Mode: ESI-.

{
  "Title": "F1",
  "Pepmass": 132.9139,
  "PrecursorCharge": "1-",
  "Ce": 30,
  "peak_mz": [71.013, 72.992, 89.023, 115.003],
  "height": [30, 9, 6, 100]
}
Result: No confident formula. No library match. The spectrum may be mixed. Elutes at 10.8 min.

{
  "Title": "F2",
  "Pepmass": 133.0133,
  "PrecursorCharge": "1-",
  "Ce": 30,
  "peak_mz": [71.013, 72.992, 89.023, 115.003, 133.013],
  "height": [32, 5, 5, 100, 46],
  "label": ["C3H3O2-", "C2HO3-", "C3H5O3-", "C4H3O4-", "C4H5O5- precursor"]
}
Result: [M-H]- of C4H6O5; probably Malic acid, O=C(O)CC(O)C(=O)O or a near isomer. Elutes at 10.8 min.
Candidates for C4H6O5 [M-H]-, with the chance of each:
  Malic acid, O=C(O)CC(O)C(=O)O: 0.36
  2,3-dihydroxy-4-oxobutanoic acid, O=CC(O)C(O)C(=O)O: 0.09
  2,4,4-trihydroxybut-3-enoic acid, O=C(O)C(O)C=C(O)O: 0.08
  3,4,4-trihydroxybut-2-enoic acid, O=C(O)C=C(O)C(O)O: 0.04
  other: 0.43

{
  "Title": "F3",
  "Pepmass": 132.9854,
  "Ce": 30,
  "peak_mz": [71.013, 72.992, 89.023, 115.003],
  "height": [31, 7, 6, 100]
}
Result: No confident formula. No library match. The spectrum may be mixed. Elutes at 10.8 min.

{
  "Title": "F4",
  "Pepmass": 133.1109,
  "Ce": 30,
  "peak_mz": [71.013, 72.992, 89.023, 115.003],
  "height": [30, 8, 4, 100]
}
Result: No confident formula. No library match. The spectrum may be mixed. Elutes at 10.8 min.

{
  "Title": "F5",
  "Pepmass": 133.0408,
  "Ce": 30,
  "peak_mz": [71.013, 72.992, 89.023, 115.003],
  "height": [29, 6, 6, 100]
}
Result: No confident formula. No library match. The spectrum may be mixed. Elutes at 10.8 min.

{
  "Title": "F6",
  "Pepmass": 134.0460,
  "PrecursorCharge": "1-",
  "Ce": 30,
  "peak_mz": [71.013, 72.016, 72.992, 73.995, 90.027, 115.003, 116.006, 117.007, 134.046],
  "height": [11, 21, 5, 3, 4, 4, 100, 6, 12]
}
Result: No confident formula. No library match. The spectrum may be mixed. Elutes at 10.8 min.

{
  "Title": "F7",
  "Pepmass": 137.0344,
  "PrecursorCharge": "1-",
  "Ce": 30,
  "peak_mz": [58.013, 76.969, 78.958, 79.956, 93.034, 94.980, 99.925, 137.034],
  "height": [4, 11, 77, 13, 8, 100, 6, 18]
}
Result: Reads as inorganic or metal-containing ion. A better scan would help confirm this. The spectrum may be mixed. Elutes at 10.8 min.

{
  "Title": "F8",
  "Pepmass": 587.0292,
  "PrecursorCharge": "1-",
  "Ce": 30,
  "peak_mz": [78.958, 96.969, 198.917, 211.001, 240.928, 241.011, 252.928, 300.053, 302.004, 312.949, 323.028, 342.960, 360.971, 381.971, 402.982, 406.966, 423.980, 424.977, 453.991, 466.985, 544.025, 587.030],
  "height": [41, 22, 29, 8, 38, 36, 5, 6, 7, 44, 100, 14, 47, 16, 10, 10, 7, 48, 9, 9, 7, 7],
  "label": ["O3P-", "H2O4P-", "", "", "C4H3O8P2-", "", "C5H3O8P2-", "", "", "", "", "", "", "C10H10NO11P2-", "", "", "", "", "C13H14NO13P2-", "", "", "C15H22N2NaO17P2- precursor"]
}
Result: [M+Na-2H]- of C15H24N2O17P2; probably Uridine diphosphate glucose, O=c1nc(O)ccn1C1OC(COP(=O)(O)OP(=O)(O)OC2OC(CO)C(O)C(O)C2O)C(O)C1O or a near isomer. Class: Pyrimidine nucleotides. This ion alone may not settle the call. Elutes at 10.8 min.

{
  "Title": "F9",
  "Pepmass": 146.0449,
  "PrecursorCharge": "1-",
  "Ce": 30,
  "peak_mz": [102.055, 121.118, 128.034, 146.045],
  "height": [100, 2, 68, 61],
  "label": ["C4H8NO2-", "", "C5H6NO3-", "C5H8NO4- precursor"]
}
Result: [M-H]- of C5H9NO4, probably glutamic acid, NC(CCC(=O)O)C(=O)O. A better scan would help confirm this. Elutes at 10.9 min.
Candidates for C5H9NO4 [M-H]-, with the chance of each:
  glutamic acid, NC(CCC(=O)O)C(=O)O: 0.87
  other: 0.13

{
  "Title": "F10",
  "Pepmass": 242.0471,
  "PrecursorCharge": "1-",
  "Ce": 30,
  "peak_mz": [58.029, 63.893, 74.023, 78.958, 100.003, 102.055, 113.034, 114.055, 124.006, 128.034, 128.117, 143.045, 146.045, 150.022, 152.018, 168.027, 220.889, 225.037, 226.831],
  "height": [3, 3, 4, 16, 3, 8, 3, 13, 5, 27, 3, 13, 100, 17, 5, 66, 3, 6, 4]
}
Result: No confident formula. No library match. Elutes at 10.9 min.

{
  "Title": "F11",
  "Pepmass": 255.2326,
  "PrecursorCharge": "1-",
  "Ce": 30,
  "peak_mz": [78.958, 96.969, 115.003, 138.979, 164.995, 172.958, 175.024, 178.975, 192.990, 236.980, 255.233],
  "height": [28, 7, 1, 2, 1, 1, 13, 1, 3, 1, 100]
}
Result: Likely formula C16H32O2 ([M-H]-, ion C16H31O2-). Elutes at 10.9 min.

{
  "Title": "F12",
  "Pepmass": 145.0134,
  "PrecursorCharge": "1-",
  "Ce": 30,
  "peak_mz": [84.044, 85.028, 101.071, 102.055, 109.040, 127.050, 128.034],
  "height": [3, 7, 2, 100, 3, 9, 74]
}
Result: No confident formula. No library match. The spectrum may be mixed. Elutes at 10.9 min.

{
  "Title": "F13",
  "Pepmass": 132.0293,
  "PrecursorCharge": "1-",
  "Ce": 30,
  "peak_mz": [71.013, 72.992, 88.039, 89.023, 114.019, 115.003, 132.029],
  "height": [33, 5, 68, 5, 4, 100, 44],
  "label": ["C3H3O2-", "C2HO3-", "C3H6NO2-", "C3H5O3-", "C4H4NO3-", "C4H3O4-", "C4H6NO4- precursor"]
}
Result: [M-H]- of C4H7NO4; a weak lead is Aspartic acid, NC(CC(=O)O)C(=O)O or something close to it. Elutes at 10.9 min.
Candidates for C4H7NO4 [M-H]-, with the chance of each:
  Aspartic acid, NC(CC(=O)O)C(=O)O: 0.48
  4-amino-2-hydroxy-4-oxobutanoic acid, NC(=O)CC(O)C(=O)O: 0.09
  other: 0.43

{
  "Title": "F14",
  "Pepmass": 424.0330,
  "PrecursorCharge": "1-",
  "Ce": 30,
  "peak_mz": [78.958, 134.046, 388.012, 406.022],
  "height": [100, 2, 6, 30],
  "label": ["O3P-", "", "", ""]
}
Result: Likely formula C11H16N5O9PS ([M-H]-, ion C11H15N5O9PS-). Elutes at 10.9 min.
Candidates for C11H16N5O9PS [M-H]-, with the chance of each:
  Nc1ncnc2c1ncn2C1OC(COP(=O)(O)CS(=O)(=O)O)C(O)C1O: 0.21
  Nc1ncnc2c1ncn2C1OC(COS(=O)(=O)CP(=O)(O)O)C(O)C1O (in silico): 0.03
  other: 0.76

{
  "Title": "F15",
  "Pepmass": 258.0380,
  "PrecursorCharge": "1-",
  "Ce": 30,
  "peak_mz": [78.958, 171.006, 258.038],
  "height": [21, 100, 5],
  "label": ["O3P-", "C3H8O6P-", "C6H13NO8P- precursor"]
}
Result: Tentatively glycero-3-phosphoserine, NC(COP(=O)(O)OCC(O)CO)C(=O)O (C6H14NO8P, [M-H]-). Class: Glycerophospholipids. Elutes at 10.9 min.
Candidates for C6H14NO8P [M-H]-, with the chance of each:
  glycero-3-phosphoserine, NC(COP(=O)(O)OCC(O)CO)C(=O)O: 0.63
  NC(COP(=O)(O)OC(CO)CO)C(=O)O: 0.05
  other: 0.32

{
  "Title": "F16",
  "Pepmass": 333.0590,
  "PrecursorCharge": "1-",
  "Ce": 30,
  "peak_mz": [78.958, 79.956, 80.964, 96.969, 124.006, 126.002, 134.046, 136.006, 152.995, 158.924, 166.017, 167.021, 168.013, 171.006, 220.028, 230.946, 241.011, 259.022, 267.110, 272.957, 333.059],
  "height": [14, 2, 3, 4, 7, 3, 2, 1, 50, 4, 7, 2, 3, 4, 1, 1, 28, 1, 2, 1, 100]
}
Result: Mass differences fit C6H12O6 to 152.995. Candidate ion formulas, none certain: C10H14N4O7P- (score 0.15, explains 71%). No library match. Elutes at 11.0 min.

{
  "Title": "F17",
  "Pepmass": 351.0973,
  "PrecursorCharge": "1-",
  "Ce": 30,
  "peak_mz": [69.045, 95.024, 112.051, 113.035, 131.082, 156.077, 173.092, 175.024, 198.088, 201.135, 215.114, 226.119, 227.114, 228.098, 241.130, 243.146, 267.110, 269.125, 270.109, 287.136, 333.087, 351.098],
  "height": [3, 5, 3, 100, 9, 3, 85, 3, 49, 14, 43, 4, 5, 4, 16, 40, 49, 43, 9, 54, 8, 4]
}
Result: No confident formula. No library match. Elutes at 11.0 min.

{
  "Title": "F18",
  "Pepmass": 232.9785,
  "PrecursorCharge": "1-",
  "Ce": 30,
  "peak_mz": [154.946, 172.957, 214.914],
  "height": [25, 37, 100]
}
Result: Reads as inorganic or metal-containing ion. The spectrum may be mixed. Elutes at 11.0 min.

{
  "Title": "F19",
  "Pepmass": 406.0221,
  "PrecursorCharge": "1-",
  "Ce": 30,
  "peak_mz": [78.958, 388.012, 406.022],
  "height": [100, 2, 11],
  "label": ["O3P-", "", "C11H13N5O8PS- precursor"]
}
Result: Best ion formula, uncertain: C11H13N5O8PS-. This ion alone may not settle the call. Elutes at 11.0 min.

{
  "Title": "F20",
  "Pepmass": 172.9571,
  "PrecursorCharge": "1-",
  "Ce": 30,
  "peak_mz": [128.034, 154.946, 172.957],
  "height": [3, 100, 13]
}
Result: Reads as inorganic or metal-containing ion. Elutes at 11.0 min.

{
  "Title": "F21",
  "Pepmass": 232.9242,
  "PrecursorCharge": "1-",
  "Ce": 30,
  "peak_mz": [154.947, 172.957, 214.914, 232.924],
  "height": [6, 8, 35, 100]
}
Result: Reads as inorganic or metal-containing ion. Elutes at 11.0 min.

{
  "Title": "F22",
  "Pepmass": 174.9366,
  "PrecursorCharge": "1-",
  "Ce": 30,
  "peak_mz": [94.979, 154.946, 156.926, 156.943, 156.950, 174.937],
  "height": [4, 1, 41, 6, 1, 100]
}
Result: Reads as inorganic or metal-containing ion. Elutes at 11.0 min.

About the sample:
Sample origin: Mus musculus
MS platform: Thermo Q Exactive HF-X Orbitrap
Sample: treatment: fasting 18 h; genotype: hepatic Pptc7 knockout; extract: acetonitrile/methanol/water 4/4/2; material: Liver; method: HILIC negative mode; chromatography: HILIC; Merck ZIC-HILIC (2.1x100 mm, 3.5 μm)
Data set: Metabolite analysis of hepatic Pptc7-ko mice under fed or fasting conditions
